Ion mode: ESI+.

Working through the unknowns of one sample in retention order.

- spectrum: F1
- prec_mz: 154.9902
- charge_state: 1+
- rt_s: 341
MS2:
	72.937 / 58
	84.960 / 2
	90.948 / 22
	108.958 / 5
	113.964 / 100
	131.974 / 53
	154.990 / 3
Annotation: Reads as inorganic or metal-containing ion.

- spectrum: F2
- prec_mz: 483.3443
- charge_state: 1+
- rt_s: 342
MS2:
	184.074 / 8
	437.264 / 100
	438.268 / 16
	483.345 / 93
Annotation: The ion is C29H48NaO4+. This ion alone may not settle the call. Much of the strong signal is not assigned to this ion.

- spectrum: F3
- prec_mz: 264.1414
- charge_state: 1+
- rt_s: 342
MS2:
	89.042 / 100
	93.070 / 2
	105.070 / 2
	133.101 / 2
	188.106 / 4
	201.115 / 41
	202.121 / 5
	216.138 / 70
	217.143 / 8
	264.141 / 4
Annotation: Best ion formula, uncertain: C15H22NOS+.
